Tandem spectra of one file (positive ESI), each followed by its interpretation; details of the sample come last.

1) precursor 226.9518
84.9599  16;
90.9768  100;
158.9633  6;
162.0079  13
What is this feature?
Likely inorganic or metal-containing ion. tR 4.4 min.

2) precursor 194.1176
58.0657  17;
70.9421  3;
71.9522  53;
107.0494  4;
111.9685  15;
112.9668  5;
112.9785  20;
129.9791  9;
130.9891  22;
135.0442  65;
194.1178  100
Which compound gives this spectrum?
Likely formula C11H16NO2 ([M]+, ion C11H16NO2+). tR 4.6 min.

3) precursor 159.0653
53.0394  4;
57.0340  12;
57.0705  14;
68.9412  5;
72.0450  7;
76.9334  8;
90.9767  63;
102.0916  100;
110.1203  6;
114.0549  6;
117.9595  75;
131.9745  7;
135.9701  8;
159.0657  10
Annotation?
Best ion formula, uncertain: C7H11O4+. The call may need more than this one scan. tR 4.8 min.

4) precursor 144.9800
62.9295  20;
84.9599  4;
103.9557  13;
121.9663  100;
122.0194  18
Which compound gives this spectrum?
Likely inorganic or metal-containing ion. tR 4.7 min.

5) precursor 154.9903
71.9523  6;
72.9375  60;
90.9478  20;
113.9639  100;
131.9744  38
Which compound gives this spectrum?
Likely inorganic or metal-containing ion. tR 4.6 min.

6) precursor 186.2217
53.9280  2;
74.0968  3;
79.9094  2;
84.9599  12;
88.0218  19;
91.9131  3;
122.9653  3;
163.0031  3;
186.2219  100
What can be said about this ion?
Ion formula C12H28N+; adduct and structure open. tR 4.3 min.

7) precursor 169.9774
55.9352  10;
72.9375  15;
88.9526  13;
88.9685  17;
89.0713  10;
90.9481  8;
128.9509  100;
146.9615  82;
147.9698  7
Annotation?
Likely inorganic or metal-containing ion. tR 4.9 min.

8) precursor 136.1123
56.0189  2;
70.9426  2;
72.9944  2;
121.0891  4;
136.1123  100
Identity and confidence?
Ion formula C9H14N+; adduct and structure open. tR 5.0 min.

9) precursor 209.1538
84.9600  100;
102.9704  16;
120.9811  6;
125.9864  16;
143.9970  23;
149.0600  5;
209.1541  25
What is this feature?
Best ion formula, uncertain: C13H21O2+. The call may need more than this one scan. Some main peaks are unassigned, so the spectrum may be mixed. tR 5.1 min.

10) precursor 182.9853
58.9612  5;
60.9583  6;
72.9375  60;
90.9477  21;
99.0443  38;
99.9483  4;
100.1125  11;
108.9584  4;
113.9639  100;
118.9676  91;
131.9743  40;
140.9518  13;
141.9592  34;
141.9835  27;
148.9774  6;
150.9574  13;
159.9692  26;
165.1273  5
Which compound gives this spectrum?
Likely inorganic or metal-containing ion. tR 5.1 min.

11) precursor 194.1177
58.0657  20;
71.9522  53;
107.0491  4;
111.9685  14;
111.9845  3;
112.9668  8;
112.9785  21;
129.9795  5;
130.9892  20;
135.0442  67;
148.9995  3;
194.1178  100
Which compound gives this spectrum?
Likely formula C11H16NO2 ([M]+, ion C11H16NO2+). tR 5.1 min.

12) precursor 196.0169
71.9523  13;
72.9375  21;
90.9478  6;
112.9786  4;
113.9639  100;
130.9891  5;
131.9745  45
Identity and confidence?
Likely inorganic or metal-containing ion. tR 4.5 min.

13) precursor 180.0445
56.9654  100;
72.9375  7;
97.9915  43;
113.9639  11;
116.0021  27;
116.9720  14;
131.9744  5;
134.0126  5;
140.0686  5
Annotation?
Reads as calcium adduct ion (CaC6H10N3O+). tR 4.8 min.

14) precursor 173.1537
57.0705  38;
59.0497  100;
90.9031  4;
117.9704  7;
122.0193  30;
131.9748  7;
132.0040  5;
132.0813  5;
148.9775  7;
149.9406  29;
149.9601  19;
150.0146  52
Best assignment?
Tentatively Heptanal propyleneglycol acetal, CCCCCCC1OCC(C)O1 (C10H20O2, [M+H]+). tR 4.6 min.
Candidates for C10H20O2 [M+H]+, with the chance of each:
- Heptanal propyleneglycol acetal, CCCCCCC1OCC(C)O1 (64%)
- something else (36%)
Peak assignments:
- m/z 57.0705 C4H9+
- m/z 59.0497 C3H7O+

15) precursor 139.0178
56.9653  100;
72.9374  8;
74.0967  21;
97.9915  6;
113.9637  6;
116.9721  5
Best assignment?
Likely inorganic or metal-containing ion. tR 5.2 min.

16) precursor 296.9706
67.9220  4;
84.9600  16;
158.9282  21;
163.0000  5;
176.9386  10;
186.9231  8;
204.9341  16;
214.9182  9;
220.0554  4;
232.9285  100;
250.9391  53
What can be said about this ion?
Likely inorganic or metal-containing ion. tR 4.5 min.

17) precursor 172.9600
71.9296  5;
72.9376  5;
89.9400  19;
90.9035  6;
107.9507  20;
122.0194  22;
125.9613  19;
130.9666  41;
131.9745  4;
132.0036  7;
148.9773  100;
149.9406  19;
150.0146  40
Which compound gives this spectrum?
Likely inorganic or metal-containing ion. tR 4.5 min.

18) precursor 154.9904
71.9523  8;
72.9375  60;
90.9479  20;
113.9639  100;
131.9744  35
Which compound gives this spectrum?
Likely inorganic or metal-containing ion. tR 5.1 min.

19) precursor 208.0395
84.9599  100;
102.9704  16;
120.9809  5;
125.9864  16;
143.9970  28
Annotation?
Reads as calcium adduct ion (CaC7H10N3O2+). tR 4.7 min.

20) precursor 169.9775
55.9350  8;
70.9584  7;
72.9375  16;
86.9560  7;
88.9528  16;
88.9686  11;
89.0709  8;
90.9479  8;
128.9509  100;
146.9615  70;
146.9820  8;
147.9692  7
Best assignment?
Likely inorganic or metal-containing ion. tR 4.4 min.

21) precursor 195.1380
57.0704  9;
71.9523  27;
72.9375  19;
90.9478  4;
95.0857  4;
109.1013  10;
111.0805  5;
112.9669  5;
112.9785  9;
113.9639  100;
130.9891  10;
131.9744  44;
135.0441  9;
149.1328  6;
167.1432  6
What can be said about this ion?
Likely formula C12H18O2 ([M+H]+, ion C12H19O2+). Some main peaks are unassigned, so the spectrum may be mixed. tR 4.8 min.

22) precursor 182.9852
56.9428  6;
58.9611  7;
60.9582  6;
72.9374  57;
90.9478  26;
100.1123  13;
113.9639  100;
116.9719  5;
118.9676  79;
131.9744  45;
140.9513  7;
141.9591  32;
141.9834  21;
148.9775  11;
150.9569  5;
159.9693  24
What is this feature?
Likely inorganic or metal-containing ion. tR 4.6 min.

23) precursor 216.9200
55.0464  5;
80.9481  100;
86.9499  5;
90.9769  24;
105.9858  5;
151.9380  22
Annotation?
Likely inorganic or metal-containing ion. tR 4.9 min.

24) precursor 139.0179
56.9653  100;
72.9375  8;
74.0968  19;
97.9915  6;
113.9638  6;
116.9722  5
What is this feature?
Likely inorganic or metal-containing ion. tR 4.7 min.

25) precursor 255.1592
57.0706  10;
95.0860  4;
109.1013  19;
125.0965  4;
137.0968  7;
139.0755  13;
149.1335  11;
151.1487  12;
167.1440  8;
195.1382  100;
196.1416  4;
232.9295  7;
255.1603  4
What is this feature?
Likely formula C14H22O4 ([M+H]+, ion C14H23O4+). tR 4.8 min.
Peak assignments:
- m/z 57.0706 C4H9+
- m/z 95.0860 C7H11+
- m/z 109.1013 C8H13+
- m/z 125.0965 C8H13O+
- m/z 137.0968 C9H13O+
- m/z 139.0755 C8H11O2+
- m/z 149.1335 C11H17+
- m/z 151.1487 C11H19+
- m/z 167.1440 C11H19O+ (C3H4O3 lost)
- m/z 195.1382 C12H19O2+ (C2H4O2 lost)
- m/z 255.1603 C14H23O4+ precursor

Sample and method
Mass spectrometer: Q Exactive
Study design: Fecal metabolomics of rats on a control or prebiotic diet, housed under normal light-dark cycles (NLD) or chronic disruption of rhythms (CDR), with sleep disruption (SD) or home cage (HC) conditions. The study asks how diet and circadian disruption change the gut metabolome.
Run details: run type: blank
Dataset: ONR Primary - Rat - fecal
Accession: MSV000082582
